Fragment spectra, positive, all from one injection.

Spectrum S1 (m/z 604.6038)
# strong (20-100%)
264.2675 [C18H34N+] 604.6008 [C40H78NO2+ precursor]
# weak (0-20%)
236.2335 250.2546 252.2711 254.2444 282.2797 [C18H36NO+] 574.6072 586.5849 586.6191 602.6510
Annotation: Composition C40H78NO2+; not identified further. A better scan would help confirm this. (p = 0.97). RT = 8.5 min

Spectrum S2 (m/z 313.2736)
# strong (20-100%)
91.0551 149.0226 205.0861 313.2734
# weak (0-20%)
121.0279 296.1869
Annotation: Composition C19H37O3+; not identified further. A better scan would help confirm this. RT = 8.4 min

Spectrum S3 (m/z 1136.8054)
# strong (20-100%)
632.6301 [C42H82NO2+] 1118.7947 [C60H112NO17+ loss of H2O] 1136.8065 [C60H114NO18+ precursor]
# weak (0-20%)
264.2701 614.6145 650.6550 794.6674 956.7352 [C54H102NO12+ loss of C6H12O6] 956.7648 974.7386 1118.7401 1118.8634 1133.2059
Annotation: Likely formula C60H113NO18 ([M+H]+, ion C60H114NO18+). Class: Sphingolipids. (p = 0.93). RT = 8.0 min.
Ranked candidates for C60H113NO18 [M+H]+: CCCCCCCCCCCCCC=CC(O)C(COC1OC(COC2OC(CO)C(OC3OC(CO)C(O)C(O)C3O)C(O)C2O)C(O)C(O)C1O)NC(=O)CCCCCCCCCCCCCCCCCCCCCCC (0.23); CCCCCCCCCCCCCC=CC(O)C(COC1OC(CO)C(O)C(OC2OC(CO)C(O)C(O)C2O)C1OC1OC(CO)C(O)C(O)C1O)NC(=O)CCCCCCCCCCCCCCCCCCCCCCC (0.12); CCCCCCCCCCCCCC=CC(O)C(COC1OC(CO)C(OC2OC(CO)C(OC3OC(CO)C(O)C(O)C3O)C(O)C2O)C(O)C1O)NC(=O)CCCCCCCCCCCCCCCCCCCCCCC (0.12); iGb3Cer d18:1/24:0, CCCCCCCCCCCCCC=CC(O)C(COC1OC(CO)C(OC2OC(CO)C(O)C(OC3OC(CO)C(O)C(O)C3O)C2O)C(O)C1O)NC(=O)CCCCCCCCCCCCCCCCCCCCCCC (0.05); not listed (0.48)

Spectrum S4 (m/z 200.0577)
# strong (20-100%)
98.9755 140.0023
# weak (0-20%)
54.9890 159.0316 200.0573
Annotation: Probably not a sample metabolite as such: calcium adduct ion, CaC7H14NO3+. (p = 0.58). RT = 7.9 min

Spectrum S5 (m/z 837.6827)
# strong (20-100%)
778.6058 [C44H86NNaO6P+ loss of C3H9N] 837.6792 [C47H95N2NaO6P+ precursor]
# weak (0-20%)
654.6135
Annotation: Likely the lipid SM 42:1;O2 (C47H95N2O6P, [M+Na]+). (p = 0.86). RT = 8.2 min

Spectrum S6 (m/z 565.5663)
# strong (20-100%)
282.2779 [C18H36NO+] 310.3097 [C20H40NO+] 565.5660 [C36H73N2O2+ precursor]
# weak (0-20%)
281.2971 299.3062 [C18H39N2O+] 309.3264 [C20H41N2+] 327.3357 [C20H43N2O+] 362.1876 492.4148 547.5597 548.3824 563.7745
Annotation: Likely N-[2-(hexadecanoylamino)ethyl]octadecanamide, CCCCCCCCCCCCCCCCCC(=O)NCCNC(=O)CCCCCCCCCCCCCCC or a close isomer (C36H72N2O2, [M+H]+). Class: Fatty Acyls. (p = 0.73). RT = 7.7 min.
Ranked candidates for C36H72N2O2 [M+H]+: N-[2-(hexadecanoylamino)ethyl]octadecanamide, CCCCCCCCCCCCCCCCCC(=O)NCCNC(=O)CCCCCCCCCCCCCCC (0.73); not listed (0.27)

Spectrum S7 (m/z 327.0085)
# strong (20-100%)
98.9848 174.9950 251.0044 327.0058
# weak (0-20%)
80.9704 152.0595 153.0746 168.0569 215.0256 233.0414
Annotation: Composition C9H19Cl3O4P+; not identified further. RT = 7.9 min

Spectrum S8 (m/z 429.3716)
# strong (20-100%)
165.0914 [C10H13O2+] 429.3746 [C29H49O2+ precursor]
# weak (0-20%)
83.0863 [C6H11+] 159.1184 163.1143 187.1485 [C14H19+] 191.1042 219.1359 289.2237 303.2320 [C20H31O2+ loss of C9H18] 383.3216
Annotation: Ion formula probably C29H49O2+. A better scan would help confirm this. (p = 0.80). RT = 8.0 min

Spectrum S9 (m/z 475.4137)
# strong (20-100%)
107.0496 [C7H7O+] 149.0598 [C9H9O2+] 163.1113 [C11H15O+] 167.0715 419.3528 [C27H47O3+ loss of C4H8] 475.4157 [C31H55O3+ precursor]
# weak (0-20%)
147.0804 205.1236 295.1885 363.1772 419.2250 419.2362
Annotation: Tentatively octadecyl 3-(3-tert-butyl-4-hydroxyphenyl)propanoate, CCCCCCCCCCCCCCCCCCOC(=O)CCc1ccc(O)c(C(C)(C)C)c1 or a related isomer (C31H54O3, [M+H]+). (p = 0.58). RT = 8.2 min.
Ranked candidates for C31H54O3 [M+H]+: octadecyl 3-(3-tert-butyl-4-hydroxyphenyl)propanoate, CCCCCCCCCCCCCCCCCCOC(=O)CCc1ccc(O)c(C(C)(C)C)c1 (0.58); tetradecyl 3-(3,5-ditert-butyl-4-hydroxyphenyl)propanoate, CCCCCCCCCCCCCCOC(=O)CCc1cc(C(C)(C)C)c(O)c(C(C)(C)C)c1 (0.06); octadecan-2-yl 3-(3-tert-butyl-4-hydroxyphenyl)propanoate, CCCCCCCCCCCCCCCCC(C)OC(=O)CCc1ccc(O)c(C(C)(C)C)c1 (0.04); octadecyl 3-(2-tert-butyl-4-hydroxyphenyl)propanoate, CCCCCCCCCCCCCCCCCCOC(=O)CCc1ccc(O)cc1C(C)(C)C (0.04); not listed (0.28)

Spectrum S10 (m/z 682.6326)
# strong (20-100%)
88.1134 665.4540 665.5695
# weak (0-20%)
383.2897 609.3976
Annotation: Ion formula probably C42H84NO5+. A better scan would help confirm this. RT = 8.1 min

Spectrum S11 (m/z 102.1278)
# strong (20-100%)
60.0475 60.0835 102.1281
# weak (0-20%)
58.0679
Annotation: Ion formula probably C6H16N+. Much of the strong signal is not assigned to this ion. RT = 7.8 min

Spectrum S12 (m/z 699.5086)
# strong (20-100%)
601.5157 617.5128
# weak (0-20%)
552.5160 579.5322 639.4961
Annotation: Likely inorganic or metal-containing ion. (p = 0.80). RT = 8.0 min

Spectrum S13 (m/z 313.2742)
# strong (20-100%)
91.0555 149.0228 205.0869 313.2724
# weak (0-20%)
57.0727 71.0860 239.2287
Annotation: Composition C19H37O3+; not identified further. May be an in-source fragment. RT = 7.9 min

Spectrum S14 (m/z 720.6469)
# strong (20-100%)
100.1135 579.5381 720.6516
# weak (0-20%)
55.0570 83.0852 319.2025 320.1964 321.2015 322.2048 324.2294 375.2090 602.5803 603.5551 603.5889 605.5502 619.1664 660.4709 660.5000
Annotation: Ion formula probably C45H86NO5+. A better scan would help confirm this. RT = 8.1 min

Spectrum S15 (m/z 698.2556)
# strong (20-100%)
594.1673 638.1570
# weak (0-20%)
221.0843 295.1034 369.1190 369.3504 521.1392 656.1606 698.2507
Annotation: Likely siloxane background ion. A better scan would help confirm this. (p = 0.93). RT = 8.8 min

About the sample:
Source: Homo sapiens
Sample: material: plasma
Project: Metabolomics Workbench ST000708 - GNPS - Metabolic effects of weight reduction of very low energy diet vs dietary counseling
Keywords: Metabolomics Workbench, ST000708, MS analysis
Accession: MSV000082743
